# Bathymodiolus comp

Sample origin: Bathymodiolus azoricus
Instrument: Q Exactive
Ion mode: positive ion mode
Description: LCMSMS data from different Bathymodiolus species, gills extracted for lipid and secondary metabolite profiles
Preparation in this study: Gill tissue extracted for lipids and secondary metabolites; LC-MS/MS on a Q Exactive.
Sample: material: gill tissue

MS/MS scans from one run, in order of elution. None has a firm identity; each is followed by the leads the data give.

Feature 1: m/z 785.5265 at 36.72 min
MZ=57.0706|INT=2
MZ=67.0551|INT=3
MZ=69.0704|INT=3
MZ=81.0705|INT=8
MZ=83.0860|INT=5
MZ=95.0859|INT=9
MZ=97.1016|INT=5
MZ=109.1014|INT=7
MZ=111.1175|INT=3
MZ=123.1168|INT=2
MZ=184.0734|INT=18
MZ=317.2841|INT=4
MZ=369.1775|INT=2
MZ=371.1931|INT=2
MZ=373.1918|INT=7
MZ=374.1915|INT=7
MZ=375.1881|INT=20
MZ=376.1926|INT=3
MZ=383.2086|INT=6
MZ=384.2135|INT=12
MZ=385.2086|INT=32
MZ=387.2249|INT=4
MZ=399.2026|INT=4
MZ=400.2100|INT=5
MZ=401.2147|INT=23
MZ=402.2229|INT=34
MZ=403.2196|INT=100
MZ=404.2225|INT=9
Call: By mass alone: 109.1014 C8H13+, 95.0859 C7H11+, 83.0860 C6H11+, 81.0705 C6H9+.

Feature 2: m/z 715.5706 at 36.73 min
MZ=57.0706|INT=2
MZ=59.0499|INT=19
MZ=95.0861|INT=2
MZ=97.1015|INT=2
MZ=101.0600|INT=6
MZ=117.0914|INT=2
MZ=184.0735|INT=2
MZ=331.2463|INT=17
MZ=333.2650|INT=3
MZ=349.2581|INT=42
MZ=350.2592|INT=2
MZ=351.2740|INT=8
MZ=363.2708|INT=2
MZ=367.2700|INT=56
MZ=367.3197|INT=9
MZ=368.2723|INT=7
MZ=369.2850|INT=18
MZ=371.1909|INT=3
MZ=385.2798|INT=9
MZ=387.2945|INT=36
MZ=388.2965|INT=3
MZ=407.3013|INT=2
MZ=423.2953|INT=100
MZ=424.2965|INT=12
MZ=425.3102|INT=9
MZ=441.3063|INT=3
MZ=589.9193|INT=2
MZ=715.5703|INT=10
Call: By mass alone: 101.0600 C5H9O2+, 59.0499 C3H7O+.

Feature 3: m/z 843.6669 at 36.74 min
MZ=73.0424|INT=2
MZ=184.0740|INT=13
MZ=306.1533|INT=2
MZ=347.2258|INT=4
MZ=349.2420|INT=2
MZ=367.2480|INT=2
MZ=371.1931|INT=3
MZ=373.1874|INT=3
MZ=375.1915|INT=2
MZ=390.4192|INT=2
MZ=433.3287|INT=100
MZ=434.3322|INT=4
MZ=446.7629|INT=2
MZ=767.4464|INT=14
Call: Tentatively the lipid MG 22:2 (C25H46O4, [2M+Na]+). Another ion of the same compound would help confirm this. Estimated probability 0.85.
Peak assignments: 184.0740 C9H12O4+• | 433.3287 C25H46NaO4+

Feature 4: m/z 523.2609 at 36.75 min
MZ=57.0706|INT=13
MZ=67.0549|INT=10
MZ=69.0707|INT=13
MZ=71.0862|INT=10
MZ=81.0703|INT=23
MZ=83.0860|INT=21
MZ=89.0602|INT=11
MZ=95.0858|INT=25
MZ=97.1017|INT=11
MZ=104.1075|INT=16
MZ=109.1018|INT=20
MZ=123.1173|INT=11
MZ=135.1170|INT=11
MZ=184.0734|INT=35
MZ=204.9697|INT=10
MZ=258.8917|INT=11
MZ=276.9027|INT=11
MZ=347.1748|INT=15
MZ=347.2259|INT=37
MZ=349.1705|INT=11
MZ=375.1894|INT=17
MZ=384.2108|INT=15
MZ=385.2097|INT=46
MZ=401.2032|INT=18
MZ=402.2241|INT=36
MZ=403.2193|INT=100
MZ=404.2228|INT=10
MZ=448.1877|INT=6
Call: By mass alone: 135.1170 C10H15+, 123.1173 C9H15+, 109.1018 C8H13+, 104.1075 C5H14NO+, 97.1017 C7H13+, 95.0858 C7H11+, 89.0602 C4H9O2+, 83.0860 C6H11+, 81.0703 C6H9+, 71.0862 C5H11+, 69.0707 C5H9+, 67.0549 C5H7+, 57.0706 C4H9+.

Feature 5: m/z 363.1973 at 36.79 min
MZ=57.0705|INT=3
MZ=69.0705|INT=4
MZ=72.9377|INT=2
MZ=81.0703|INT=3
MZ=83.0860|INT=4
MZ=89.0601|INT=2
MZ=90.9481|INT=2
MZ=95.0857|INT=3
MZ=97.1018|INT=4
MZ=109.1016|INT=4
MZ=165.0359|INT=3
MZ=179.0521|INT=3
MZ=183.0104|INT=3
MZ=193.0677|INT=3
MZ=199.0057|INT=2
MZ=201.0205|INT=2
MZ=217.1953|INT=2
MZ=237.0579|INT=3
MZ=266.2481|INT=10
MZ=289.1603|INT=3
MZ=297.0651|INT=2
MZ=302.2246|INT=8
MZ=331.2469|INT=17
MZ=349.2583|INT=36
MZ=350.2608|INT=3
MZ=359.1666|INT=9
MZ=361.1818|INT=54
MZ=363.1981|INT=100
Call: By mass alone: 109.1016 C8H13+, 97.1018 C7H13+, 95.0857 C7H11+, 83.0860 C6H11+, 81.0703 C6H9+, 69.0705 C5H9+.

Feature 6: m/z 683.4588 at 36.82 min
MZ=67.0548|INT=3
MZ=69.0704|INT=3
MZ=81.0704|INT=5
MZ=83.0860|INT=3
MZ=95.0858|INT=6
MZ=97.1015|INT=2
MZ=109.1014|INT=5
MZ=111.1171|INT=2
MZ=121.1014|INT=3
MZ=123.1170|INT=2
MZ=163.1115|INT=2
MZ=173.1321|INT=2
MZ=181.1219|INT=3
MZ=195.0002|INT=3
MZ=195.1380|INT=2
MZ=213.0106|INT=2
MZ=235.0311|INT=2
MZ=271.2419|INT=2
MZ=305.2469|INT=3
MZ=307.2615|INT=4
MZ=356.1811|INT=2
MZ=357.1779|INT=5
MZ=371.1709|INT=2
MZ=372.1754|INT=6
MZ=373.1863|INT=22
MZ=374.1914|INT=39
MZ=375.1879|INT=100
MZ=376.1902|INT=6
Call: Ranked ion formulas (unconfirmed): C35H63N4O9+, score 0.09. By mass alone: 95.0858 C7H11+.

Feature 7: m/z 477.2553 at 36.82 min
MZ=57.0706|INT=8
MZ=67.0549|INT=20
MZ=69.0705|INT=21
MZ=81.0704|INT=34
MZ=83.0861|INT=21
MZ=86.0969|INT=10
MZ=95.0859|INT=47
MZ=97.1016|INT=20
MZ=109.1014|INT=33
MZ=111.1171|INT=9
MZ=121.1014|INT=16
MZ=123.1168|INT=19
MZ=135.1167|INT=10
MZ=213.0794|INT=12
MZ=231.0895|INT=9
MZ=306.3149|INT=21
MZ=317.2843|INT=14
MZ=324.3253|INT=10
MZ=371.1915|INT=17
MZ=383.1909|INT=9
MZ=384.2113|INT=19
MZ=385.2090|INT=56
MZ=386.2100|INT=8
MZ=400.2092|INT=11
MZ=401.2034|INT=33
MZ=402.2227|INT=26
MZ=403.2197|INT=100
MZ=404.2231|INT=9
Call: By mass alone: 135.1167 C10H15+, 123.1168 C9H15+, 121.1014 C9H13+, 111.1171 C8H15+, 109.1014 C8H13+, 97.1016 C7H13+, 95.0859 C7H11+, 86.0969 C5H12N+, 83.0861 C6H11+, 81.0704 C6H9+, 69.0705 C5H9+, 67.0549 C5H7+, 57.0706 C4H9+.

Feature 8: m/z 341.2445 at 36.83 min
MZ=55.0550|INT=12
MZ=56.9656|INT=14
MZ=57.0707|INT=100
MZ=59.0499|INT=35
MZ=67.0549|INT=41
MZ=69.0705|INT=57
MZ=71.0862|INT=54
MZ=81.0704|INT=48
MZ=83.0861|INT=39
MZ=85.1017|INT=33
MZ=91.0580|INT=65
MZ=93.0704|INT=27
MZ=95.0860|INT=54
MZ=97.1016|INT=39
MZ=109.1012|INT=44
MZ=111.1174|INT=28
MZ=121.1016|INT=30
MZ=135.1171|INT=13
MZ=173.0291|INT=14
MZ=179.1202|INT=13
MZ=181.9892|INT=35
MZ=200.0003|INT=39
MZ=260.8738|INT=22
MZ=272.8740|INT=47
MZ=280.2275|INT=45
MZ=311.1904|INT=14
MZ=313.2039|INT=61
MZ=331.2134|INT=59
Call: By mass alone: 135.1171 C10H15+, 121.1016 C9H13+, 111.1174 C8H15+, 109.1012 C8H13+, 97.1016 C7H13+, 95.0860 C7H11+, 93.0704 C7H9+, 85.1017 C6H13+, 83.0861 C6H11+, 81.0704 C6H9+, 71.0862 C5H11+, 69.0705 C5H9+, 67.0549 C5H7+, 59.0499 C3H7O+, 57.0707 C4H9+, 55.0550 C4H7+.

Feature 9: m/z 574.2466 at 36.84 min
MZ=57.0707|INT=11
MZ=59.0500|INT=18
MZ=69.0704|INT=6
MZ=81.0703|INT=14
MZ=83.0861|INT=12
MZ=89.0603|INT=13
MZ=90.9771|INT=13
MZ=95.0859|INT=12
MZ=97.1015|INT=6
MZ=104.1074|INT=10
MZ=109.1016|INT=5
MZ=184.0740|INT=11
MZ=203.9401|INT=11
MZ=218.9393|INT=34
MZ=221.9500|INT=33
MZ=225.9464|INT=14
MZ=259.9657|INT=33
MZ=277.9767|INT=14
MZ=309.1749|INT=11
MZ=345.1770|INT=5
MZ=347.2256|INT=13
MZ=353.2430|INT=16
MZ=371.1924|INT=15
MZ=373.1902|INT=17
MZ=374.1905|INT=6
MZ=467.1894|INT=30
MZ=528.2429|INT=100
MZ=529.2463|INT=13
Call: Mass differences fit CH2O2 to 528.2429. By mass alone: 104.1074 C5H14NO+, 97.1015 C7H13+, 95.0859 C7H11+, 89.0603 C4H9O2+, 83.0861 C6H11+, 81.0703 C6H9+, 69.0704 C5H9+, 59.0500 C3H7O+, 57.0707 C4H9+.

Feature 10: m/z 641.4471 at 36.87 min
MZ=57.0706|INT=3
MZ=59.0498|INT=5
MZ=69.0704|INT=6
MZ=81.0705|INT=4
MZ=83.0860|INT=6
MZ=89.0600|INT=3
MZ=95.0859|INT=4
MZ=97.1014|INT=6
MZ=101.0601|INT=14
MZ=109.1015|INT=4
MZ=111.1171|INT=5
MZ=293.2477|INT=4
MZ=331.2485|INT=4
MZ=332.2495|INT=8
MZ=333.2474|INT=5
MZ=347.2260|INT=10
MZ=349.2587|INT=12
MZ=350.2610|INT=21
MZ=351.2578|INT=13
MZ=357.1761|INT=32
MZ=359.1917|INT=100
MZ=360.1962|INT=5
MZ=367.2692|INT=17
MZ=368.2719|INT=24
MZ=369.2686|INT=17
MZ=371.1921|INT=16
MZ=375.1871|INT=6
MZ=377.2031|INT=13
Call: By mass alone: 101.0601 C5H9O2+, 97.1014 C7H13+, 83.0860 C6H11+, 69.0704 C5H9+.

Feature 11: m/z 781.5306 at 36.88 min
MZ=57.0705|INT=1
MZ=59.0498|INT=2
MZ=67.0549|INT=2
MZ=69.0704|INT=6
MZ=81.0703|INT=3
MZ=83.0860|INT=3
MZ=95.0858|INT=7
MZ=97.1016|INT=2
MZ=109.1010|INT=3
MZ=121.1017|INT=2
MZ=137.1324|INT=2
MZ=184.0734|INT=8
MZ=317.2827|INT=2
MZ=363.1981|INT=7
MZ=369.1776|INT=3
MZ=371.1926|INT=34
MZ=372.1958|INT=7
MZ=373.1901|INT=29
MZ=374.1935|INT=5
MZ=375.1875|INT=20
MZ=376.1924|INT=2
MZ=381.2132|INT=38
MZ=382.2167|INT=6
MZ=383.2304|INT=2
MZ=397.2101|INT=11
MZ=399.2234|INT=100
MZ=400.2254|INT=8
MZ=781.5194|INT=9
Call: By mass alone: 95.0858 C7H11+, 69.0704 C5H9+.

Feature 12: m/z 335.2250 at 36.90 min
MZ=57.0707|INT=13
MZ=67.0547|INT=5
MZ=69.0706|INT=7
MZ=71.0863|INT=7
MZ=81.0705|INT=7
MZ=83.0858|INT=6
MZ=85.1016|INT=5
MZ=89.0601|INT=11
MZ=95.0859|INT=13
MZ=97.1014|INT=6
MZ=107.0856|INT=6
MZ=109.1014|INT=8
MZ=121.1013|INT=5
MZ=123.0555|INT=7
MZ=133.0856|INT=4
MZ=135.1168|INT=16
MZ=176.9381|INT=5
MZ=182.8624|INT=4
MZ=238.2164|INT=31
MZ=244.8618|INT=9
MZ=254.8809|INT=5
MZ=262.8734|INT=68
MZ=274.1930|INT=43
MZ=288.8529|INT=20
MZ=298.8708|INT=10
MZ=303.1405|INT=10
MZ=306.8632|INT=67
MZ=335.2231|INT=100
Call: By mass alone: 135.1168 C10H15+, 123.0555 C6H7N2O+, 121.1013 C9H13+, 109.1014 C8H13+, 107.0856 C8H11+, 97.1014 C7H13+, 95.0859 C7H11+, 89.0601 C4H9O2+, 85.1016 C6H13+, 83.0858 C6H11+, 81.0705 C6H9+, 71.0863 C5H11+, 69.0706 C5H9+, 67.0547 C5H7+, 57.0707 C4H9+.

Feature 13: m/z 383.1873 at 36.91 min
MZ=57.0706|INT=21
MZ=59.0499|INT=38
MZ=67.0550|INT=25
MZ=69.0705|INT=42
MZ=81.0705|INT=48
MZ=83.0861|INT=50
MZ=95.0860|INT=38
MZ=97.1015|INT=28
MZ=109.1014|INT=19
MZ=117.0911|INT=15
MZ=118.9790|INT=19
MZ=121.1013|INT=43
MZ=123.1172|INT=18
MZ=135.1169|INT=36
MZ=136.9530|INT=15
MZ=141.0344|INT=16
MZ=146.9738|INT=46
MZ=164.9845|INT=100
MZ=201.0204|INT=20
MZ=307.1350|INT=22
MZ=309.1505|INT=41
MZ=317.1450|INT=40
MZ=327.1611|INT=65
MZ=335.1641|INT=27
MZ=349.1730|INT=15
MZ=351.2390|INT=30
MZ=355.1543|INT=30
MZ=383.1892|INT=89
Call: By mass alone: 135.1169 C10H15+, 123.1172 C9H15+, 121.1013 C9H13+, 117.0911 C6H13O2+, 109.1014 C8H13+, 97.1015 C7H13+, 95.0860 C7H11+, 83.0861 C6H11+, 81.0705 C6H9+, 69.0705 C5H9+, 67.0550 C5H7+, 59.0499 C3H7O+, 57.0706 C4H9+.

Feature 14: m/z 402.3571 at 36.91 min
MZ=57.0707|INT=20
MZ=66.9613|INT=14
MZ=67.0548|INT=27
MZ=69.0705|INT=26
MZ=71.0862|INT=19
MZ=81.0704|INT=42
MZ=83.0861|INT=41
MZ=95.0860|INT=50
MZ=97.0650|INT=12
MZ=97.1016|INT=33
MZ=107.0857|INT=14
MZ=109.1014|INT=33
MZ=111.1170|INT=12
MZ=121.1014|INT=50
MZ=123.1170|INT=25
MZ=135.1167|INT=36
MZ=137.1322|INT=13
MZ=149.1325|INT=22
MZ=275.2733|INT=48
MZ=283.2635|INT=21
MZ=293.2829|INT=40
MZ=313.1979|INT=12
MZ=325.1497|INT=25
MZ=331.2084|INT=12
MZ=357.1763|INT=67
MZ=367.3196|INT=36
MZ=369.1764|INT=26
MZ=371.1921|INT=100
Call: Ion formula C23H48NO4+; adduct and structure open. Estimated probability 1.00.
Peak assignments: 57.0707 C4H9+ | 67.0548 C5H7+ | 69.0705 C5H9+ | 71.0862 C5H11+ | 81.0704 C6H9+ | 83.0861 C6H11+ | 95.0860 C7H11+ | 97.0650 C6H9O+ | 97.1016 C7H13+ | 107.0857 C8H11+ | 109.1014 C8H13+ | 111.1170 C8H15+ | 121.1014 C9H13+ | 123.1170 C9H15+ | 135.1167 C10H15+ | 137.1322 C10H17+ | 149.1325 C11H17+ | 275.2733 C20H35+ loss of C3H13NO4 | 283.2635 C18H35O2+ loss of C5H13NO2

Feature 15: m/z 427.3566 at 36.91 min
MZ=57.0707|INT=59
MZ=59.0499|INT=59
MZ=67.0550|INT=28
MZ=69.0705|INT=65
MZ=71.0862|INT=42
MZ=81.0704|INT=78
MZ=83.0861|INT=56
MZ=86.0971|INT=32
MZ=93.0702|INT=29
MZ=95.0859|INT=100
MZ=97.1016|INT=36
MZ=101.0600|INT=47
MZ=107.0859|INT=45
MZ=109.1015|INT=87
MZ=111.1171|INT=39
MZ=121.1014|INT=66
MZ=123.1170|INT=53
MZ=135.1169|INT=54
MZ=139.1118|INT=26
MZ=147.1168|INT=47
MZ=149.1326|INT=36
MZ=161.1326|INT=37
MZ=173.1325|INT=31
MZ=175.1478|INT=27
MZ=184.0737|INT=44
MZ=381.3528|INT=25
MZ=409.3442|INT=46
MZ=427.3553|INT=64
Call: Mass differences fit CH2O2 to 381.3528. By mass alone: 173.1325 C13H17+, 161.1326 C12H17+, 149.1326 C11H17+, 147.1168 C11H15+, 139.1118 C9H15O+, 135.1169 C10H15+, 123.1170 C9H15+, 121.1014 C9H13+, 111.1171 C8H15+, 109.1015 C8H13+, 107.0859 C8H11+, 101.0600 C5H9O2+, 97.1016 C7H13+, 95.0859 C7H11+, 93.0702 C7H9+, 86.0971 C5H12N+, 83.0861 C6H11+, 81.0704 C6H9+, 71.0862 C5H11+, 69.0705 C5H9+, 67.0550 C5H7+, 59.0499 C3H7O+.

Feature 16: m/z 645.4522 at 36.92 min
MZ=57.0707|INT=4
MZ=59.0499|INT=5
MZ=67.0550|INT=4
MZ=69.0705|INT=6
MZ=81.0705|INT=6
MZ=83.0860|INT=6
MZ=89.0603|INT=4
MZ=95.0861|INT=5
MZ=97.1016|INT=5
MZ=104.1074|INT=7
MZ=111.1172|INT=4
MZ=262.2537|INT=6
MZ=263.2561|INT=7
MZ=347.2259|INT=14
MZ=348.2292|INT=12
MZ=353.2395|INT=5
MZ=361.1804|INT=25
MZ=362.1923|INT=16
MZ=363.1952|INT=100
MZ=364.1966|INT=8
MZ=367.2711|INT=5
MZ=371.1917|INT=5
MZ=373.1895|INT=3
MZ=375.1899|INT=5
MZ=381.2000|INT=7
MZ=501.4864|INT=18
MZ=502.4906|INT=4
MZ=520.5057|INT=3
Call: By mass alone: 104.1074 C5H14NO+, 97.1016 C7H13+, 95.0861 C7H11+, 83.0860 C6H11+, 81.0705 C6H9+, 69.0705 C5H9+.

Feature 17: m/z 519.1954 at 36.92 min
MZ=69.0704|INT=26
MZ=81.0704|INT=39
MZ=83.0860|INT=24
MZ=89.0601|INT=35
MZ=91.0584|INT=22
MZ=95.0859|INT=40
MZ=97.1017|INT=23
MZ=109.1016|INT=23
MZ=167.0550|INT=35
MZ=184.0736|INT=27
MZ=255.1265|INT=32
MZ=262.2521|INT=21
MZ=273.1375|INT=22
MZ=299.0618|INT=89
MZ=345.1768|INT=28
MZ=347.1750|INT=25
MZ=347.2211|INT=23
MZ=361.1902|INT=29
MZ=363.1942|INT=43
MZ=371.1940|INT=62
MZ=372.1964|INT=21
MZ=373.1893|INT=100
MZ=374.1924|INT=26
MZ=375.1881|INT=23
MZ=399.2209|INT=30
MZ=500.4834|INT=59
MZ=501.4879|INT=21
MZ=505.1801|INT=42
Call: By mass alone: 109.1016 C8H13+, 97.1017 C7H13+, 95.0859 C7H11+, 89.0601 C4H9O2+, 83.0860 C6H11+, 81.0704 C6H9+, 69.0704 C5H9+.

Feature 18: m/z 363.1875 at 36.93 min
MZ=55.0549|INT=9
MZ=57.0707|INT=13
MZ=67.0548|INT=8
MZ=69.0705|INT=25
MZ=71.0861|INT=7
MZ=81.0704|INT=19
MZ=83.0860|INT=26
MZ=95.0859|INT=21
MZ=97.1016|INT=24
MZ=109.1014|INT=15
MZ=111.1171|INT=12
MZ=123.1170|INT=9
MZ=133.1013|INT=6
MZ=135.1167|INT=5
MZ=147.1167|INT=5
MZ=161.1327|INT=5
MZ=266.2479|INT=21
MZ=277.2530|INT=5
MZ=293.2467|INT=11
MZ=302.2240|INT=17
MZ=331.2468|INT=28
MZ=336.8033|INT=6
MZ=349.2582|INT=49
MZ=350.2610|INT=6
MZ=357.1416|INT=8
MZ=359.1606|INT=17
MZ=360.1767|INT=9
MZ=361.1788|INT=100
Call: By mass alone: 133.1013 C10H13+, 123.1170 C9H15+, 111.1171 C8H15+, 109.1014 C8H13+, 97.1016 C7H13+, 95.0859 C7H11+, 83.0860 C6H11+, 81.0704 C6H9+, 71.0861 C5H11+, 69.0705 C5H9+, 67.0548 C5H7+, 57.0707 C4H9+, 55.0549 C4H7+.

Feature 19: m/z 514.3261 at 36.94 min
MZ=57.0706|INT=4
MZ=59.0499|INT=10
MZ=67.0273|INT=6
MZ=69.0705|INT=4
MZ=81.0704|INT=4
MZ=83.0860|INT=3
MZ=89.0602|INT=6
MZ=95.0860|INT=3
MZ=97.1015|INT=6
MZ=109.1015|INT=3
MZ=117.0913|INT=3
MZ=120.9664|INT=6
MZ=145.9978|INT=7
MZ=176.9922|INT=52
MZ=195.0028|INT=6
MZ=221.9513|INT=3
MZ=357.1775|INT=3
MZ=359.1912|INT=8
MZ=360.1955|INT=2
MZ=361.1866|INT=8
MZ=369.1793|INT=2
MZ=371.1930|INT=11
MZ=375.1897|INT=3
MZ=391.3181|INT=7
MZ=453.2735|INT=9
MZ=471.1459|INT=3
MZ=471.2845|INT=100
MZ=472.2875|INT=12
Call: Tentatively the lipid LPE O-20:2 (C25H50NO6P, [M+Na]+). Estimated probability 0.68.
Peak assignments: 57.0706 C4H9+ | 59.0499 C3H7O+ | 81.0704 C6H9+ | 97.1015 C7H13+ | 145.9978 C2H6NNaO3P+ | 176.9922 C3H7NaO5P+ | 195.0028 C3H9NaO6P+ | 391.3181 C23H44NaO3+ loss of C2H6NO3P | 453.2735 C23H43NaO5P+ loss of C2H7NO | 471.2845 C23H45NaO6P+ loss of C2H5N
